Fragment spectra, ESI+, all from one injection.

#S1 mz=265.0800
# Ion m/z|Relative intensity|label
67.0543|9|C5H7+
69.0699|10|C5H9+
72.0808|7|C4H10N+
81.0696|15|C6H9+
83.0489|18|C5H7O+
83.0854|9|C6H11+
93.0697|6|C7H9+
95.0854|18|C7H11+
97.0283|9|C5H5O2+
100.0755|6|C5H10NO+
107.0852|9|C8H11+
109.1010|8|C8H13+
120.0804|19|C8H10N+
121.1012|9|
131.0851|6|C10H11+
133.1011|7|
139.0385|63|C7H7O3+
139.0745|13|C8H11O2+
149.0318|74|C5H6N2NaO2+
166.0859|13|C9H12NO2+
167.0702|8|C9H11O3+
168.0777|100|C9H12O3+•
176.0155|9|
191.0700|18|
191.1064|7|
200.1282|8|
201.0181|20|
202.0385|10|
203.1061|43|
219.0300|12|
219.0647|21|
219.1020|8|
224.0342|7|
247.0589|12|
247.0965|20|
265.0780|81|C10H14N2NaO5+ precursor
Assignment: Ion C10H14N2NaO5+, likely [M+Na]+ of C10H14N2O5; structure open. Eluted at 0.5 min.
Chance of each structure for C10H14N2O5 [M+Na]+: Thymidine, Cc1cn(C2CC(O)C(CO)O2)c(=O)[nH]c1=O, p=0.18; other, p=0.82

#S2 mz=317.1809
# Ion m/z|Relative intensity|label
102.0912|3|
118.0860|100|C5H12NO2+
119.0896|2|
159.0647|3|
172.9517|2|
176.0914|3|
180.0875|2|
214.9620|3|
216.1225|12|C10H18NO4+
272.0803|3|
Assignment: Ion formula probably C13H25N4O5+. Eluted at 0.3 min.

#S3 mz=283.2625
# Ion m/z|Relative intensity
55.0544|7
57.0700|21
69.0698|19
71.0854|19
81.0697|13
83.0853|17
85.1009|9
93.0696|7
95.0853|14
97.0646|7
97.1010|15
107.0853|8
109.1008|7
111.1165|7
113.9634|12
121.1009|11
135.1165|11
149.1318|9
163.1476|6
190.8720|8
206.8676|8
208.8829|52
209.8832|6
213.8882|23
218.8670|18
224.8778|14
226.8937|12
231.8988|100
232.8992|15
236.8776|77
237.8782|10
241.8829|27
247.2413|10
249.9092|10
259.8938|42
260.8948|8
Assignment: Ion formula probably C18H35O2+. Much of the strong signal is not assigned to this ion. Eluted at 0.2 min.

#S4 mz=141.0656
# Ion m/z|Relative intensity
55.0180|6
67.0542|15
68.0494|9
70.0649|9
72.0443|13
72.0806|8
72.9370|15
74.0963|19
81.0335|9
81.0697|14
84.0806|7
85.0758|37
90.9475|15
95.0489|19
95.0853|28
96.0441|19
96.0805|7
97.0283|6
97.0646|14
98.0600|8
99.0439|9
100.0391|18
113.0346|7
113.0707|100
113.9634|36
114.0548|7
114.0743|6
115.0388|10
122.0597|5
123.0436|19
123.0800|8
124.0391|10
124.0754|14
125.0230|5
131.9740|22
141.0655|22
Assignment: Ion C6H9N2O2+, likely [M+H]+ of C6H8N2O2; structure open. Eluted at 0.5 min.

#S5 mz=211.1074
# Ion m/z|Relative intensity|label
57.0700|8|C4H9+
134.0597|16|C8H8NO+
139.0724|3|
140.0703|8|C7H10NO2+
151.0726|3|
151.0862|3|
152.0702|100|C8H10NO2+
153.0739|4|
163.0861|2|
169.0967|3|
170.0806|4|
178.0969|2|
193.0969|5|C10H13N2O2+
194.0800|10|C10H12NO3+
211.1067|57|C10H15N2O3+ precursor
Assignment: Tentatively CC(=O)NCc1c(CO)cnc(C)c1O (C10H14N2O3, [M+H]+). Class: Pyridines and derivatives. Eluted at 0.3 min.
Chance of each structure for C10H14N2O3 [M+H]+: CC(=O)NCc1c(CO)cnc(C)c1O, p=0.61; CC(=O)NCc1c(C)cc(C)n(O)c1=O, p=0.04; CC(=O)OCc1cnc(C)c(O)c1CN, p=0.04; other, p=0.31

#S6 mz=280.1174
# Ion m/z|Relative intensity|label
57.0700|6|C4H9+
67.0542|25|C5H7+
69.0698|10|C5H9+
70.0650|20|C4H8N+
71.0853|7|C5H11+
72.0805|8|C4H10N+
81.0446|7|
81.0697|33|C6H9+
83.0853|8|C6H11+
93.0697|6|C7H9+
95.0852|32|C7H11+
97.1010|8|C7H13+
105.0697|10|C8H9+
107.0851|8|C8H11+
109.1009|21|C8H13+
116.0703|8|C5H10NO2+
120.0804|39|C8H10N+
121.1009|7|
122.0709|37|
123.0788|100|
123.1165|12|C9H15+
131.0850|6|C10H11+
133.0647|10|C9H9O+
133.1009|7|
136.0620|8|
136.0752|17|C8H10NO+
137.0454|11|
143.0698|8|C7H11O3+
149.0233|16|C8H5O3+
151.0747|7|C9H11O2+
153.0405|9|
161.0591|14|C10H9O2+
165.0768|11|
179.0696|12|C10H11O3+
219.0632|7|
234.1116|7|C13H16NO3+
Assignment: Ion formula probably C14H18NO5+. Eluted at 0.5 min.

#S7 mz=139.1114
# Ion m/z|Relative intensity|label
55.0180|12|C3H3O+
55.0544|22|C4H7+
57.0337|12|C3H5O+
57.9349|5|
65.0386|9|C5H5+
67.0542|19|C5H7+
68.9970|4|
69.0335|17|C4H5O+
69.0698|24|C5H9+
71.0489|5|C4H7O+
79.0541|35|C6H7+
81.0697|23|C6H9+
83.0489|76|C5H7O+
83.0853|12|C6H11+
91.0537|9|C7H7+
93.0333|13|
93.0697|61|C7H9+
94.0730|4|
95.0489|29|C6H7O+
95.0853|36|C7H11+
96.0887|4|
97.0281|18|
97.0646|67|C6H9O+
98.0235|4|
98.0681|4|
111.0438|84|
111.0801|20|C7H11O+
111.9681|11|
112.0390|9|
112.0753|5|
116.9719|42|
121.0281|47|
121.0645|14|
121.1009|31|
129.9787|5|
139.1114|100|C9H15O+ precursor
Assignment: Ion formula C9H15O+; adduct and structure open. Eluted at 0.1 min.
Chance of each structure for C9H14O [M+H]+: 2,4-Nonadienal, CCCCC=CC=CC=O, p=0.25; other, p=0.75

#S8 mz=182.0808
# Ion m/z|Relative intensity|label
69.0334|3|
84.0554|3|
91.0540|4|C7H7+
95.0489|2|
113.9634|9|
119.0488|18|C8H7O+
122.0597|2|
123.0437|34|C7H7O2+
131.9739|5|
136.0753|100|C8H10NO+
137.0789|5|
141.9582|2|
147.0436|19|C9H7O2+
150.0544|5|C8H8NO2+
151.0722|69|
153.0879|16|
159.0127|4|
159.9686|4|
164.0697|3|
165.0541|47|C9H9O3+
166.0581|3|
182.0799|14|C9H12NO3+ precursor
Assignment: Tentatively Tyrosine, NC(Cc1ccc(O)cc1)C(=O)O (C9H11NO3, [M+H]+). Eluted at 0.3 min.
Chance of each structure for C9H11NO3 [M+H]+: Tyrosine, NC(Cc1ccc(O)cc1)C(=O)O, p=0.65; other, p=0.35

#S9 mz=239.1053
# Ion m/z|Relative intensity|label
69.0699|2|
86.0962|100|C5H12N+
87.0996|3|
136.0753|4|
153.0906|3|
161.0957|2|
174.9911|6|
175.1113|3|
181.0854|2|
193.0015|7|
198.1120|29|
221.0785|2|
221.1145|2|
239.1056|14|C8H19N2O4S+ precursor
Assignment: Ion formula probably C8H19N2O4S+. Eluted at 0.4 min.

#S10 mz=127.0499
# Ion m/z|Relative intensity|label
55.0544|1|C4H7+
56.0496|1|C3H6N+
67.0177|1|
67.0543|1|
69.0334|1|
71.0491|1|C4H7O+
81.0333|1|
81.0697|3|
82.0285|1|C4H4NO+
82.0649|3|
83.0488|1|
84.0442|6|C4H6NO+
85.0282|1|C4H5O2+
85.0507|5|
85.0645|1|
86.0597|1|
96.0077|2|C4H2NO2+
98.0597|1|
99.0438|1|
100.0754|2|
108.0113|1|
109.0281|2|
109.0394|5|C5H5N2O+
109.0645|1|
110.0234|16|C5H4NO2+
110.0597|2|
111.0266|1|
127.0498|100|C5H7N2O2+ precursor
Assignment: Likely Thymine, Cc1cnc(O)nc1O (C5H6N2O2, [M+H]+). Class: Diazines. Eluted at 0.4 min.
Chance of each structure for C5H6N2O2 [M+H]+: Thymine, Cc1cnc(O)nc1O, p=0.84; other, p=0.16

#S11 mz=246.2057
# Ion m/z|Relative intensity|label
62.0601|7|C2H8NO+
72.0806|3|C4H10N+
73.0283|8|C3H5O2+
81.0697|1|C6H9+
84.0440|1|
84.0806|1|
85.0282|1|
85.0645|2|C5H9O+
86.0962|8|C5H12N+
102.0911|32|C5H12NO+
103.0752|1|C5H11O2+
103.0945|1|
106.0860|8|C4H12NO2+
113.0342|2|
114.0377|1|
118.0647|1|
118.0857|1|C5H12NO2+
123.1165|3|C9H15+
126.0554|1|
129.0908|2|C7H13O2+
131.0576|1|
146.1172|15|C7H16NO2+
159.1163|1|
176.9712|1|
182.1171|2|
191.0695|1|
200.1279|4|
201.0693|2|
201.1274|1|
205.0101|2|
219.0645|1|
222.9738|1|
228.0648|4|
228.1227|3|
229.1188|1|
246.2058|100|C13H28NO3+ precursor
Assignment: Ion formula probably C13H28NO3+. Eluted at 0.4 min.
Chance of each structure for C13H27NO3 [M+H]+: CC1(C)CC(O)CC(C)(C)N1CCOCCO (in silico), p=0.07; CC(C)(O)CON1C(C)(C)CC(O)CC1(C)C, p=0.04; other, p=0.89

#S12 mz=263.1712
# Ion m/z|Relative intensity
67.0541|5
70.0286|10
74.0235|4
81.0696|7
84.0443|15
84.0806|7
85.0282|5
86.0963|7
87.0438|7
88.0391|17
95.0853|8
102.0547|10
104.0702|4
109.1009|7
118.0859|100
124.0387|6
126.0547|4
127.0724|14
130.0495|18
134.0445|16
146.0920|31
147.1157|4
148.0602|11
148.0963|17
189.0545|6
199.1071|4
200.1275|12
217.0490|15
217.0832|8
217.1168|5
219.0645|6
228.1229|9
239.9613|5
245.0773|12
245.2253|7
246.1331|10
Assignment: Small ions: 148.0963 C6H14NO3+, 148.0602 C5H10NO4+, 146.0920 C5H12N3O2+, 130.0495 C5H8NO3+, 118.0859 C5H12NO2+, 109.1009 C8H13+, 102.0547 C4H8NO2+, 95.0853 C7H11+, 88.0391 C3H6NO2+, 87.0438 C4H7O2+, 86.0963 C5H12N+, 84.0806 C5H10N+, 84.0443 C4H6NO+, 81.0696 C6H9+, 70.0286 C3H4NO+. Eluted at 0.3 min.

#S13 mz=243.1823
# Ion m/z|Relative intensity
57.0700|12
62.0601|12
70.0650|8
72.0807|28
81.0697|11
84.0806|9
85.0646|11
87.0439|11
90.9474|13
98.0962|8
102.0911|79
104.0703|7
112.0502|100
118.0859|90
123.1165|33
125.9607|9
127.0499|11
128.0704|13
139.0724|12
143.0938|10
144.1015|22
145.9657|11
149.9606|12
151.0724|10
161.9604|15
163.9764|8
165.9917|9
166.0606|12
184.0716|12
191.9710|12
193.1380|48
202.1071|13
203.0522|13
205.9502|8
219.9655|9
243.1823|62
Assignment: Small ions: 144.1015 C7H14NO2+, 128.0704 C6H10NO2+, 127.0499 C5H7N2O2+, 123.1165 C9H15+, 118.0859 C5H12NO2+, 112.0502 C4H6N3O+, 104.0703 C4H10NO2+, 102.0911 C5H12NO+, 98.0962 C6H12N+, 84.0806 C5H10N+, 81.0697 C6H9+, 72.0807 C4H10N+, 70.0650 C4H8N+, 62.0601 C2H8NO+, 57.0700 C4H9+. Eluted at 0.3 min.

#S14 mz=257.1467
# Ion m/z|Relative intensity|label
74.0963|3|
81.0696|3|
83.0853|3|
84.0442|2|
86.0962|10|C5H12N+
102.0911|4|
104.1067|6|C5H14NO+
110.0711|12|
112.0503|10|
118.0859|17|C5H12NO2+
123.1165|4|
124.0390|9|C6H6NO2+
126.0219|3|
126.0658|2|
130.0648|18|C9H8N+
132.1016|9|C6H14NO2+
137.0455|2|
140.0679|100|C5H11NNaO2+
143.0726|8|
145.0756|5|
148.0753|3|
156.0764|4|
167.1427|4|
178.0413|24|
199.9897|2|
202.1065|2|
204.0320|3|
221.0470|4|
222.0399|3|
240.0528|10|
257.1477|9|C10H22N2NaO4+ precursor
Assignment: Ion formula C10H22N2NaO4+; adduct and structure open. A better scan would help confirm this. Eluted at 0.3 min.

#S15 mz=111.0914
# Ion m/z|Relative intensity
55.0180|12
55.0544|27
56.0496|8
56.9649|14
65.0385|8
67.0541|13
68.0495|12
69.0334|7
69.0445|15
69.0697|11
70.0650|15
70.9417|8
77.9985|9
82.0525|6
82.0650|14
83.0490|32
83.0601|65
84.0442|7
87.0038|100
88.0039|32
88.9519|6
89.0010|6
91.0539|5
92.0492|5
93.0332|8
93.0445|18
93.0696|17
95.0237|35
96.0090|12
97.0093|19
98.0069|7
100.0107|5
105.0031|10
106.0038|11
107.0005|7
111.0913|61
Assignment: Ion formula probably C6H11N2+. A better scan would help confirm this. Eluted at 0.2 min.

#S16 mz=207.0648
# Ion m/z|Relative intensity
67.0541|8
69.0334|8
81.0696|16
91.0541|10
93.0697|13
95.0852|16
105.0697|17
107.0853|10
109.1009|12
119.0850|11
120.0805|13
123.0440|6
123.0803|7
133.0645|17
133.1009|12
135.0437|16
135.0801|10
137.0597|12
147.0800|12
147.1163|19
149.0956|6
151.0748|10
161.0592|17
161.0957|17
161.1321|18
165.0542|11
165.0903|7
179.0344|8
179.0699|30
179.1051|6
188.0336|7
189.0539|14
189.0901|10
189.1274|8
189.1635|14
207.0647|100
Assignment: Precursor loses H2O to 189.0539, CO to 179.0699, CH2O2 to 161.0592, C2H2O3 to 133.0645. Small ions: 137.0597 C8H9O2+, 135.0801 C9H11O+, 123.0440 C7H7O2+, 119.0850 C9H11+, 105.0697 C8H9+, 93.0697 C7H9+, 91.0541 C7H7+, 81.0696 C6H9+, 69.0334 C4H5O+, 67.0541 C5H7+. Eluted at 0.2 min.

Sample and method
Organism: Alternaria
Acquired on: Q Exactive
Study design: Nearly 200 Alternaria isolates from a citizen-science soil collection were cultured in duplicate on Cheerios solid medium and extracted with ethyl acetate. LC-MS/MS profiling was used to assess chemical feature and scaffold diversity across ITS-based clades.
Time: 3 weeks
Material: fungal culture extract
Method: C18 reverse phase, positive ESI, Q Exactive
Extract: ethyl acetate
Project: Chemical and Genetic Fungal Diversity
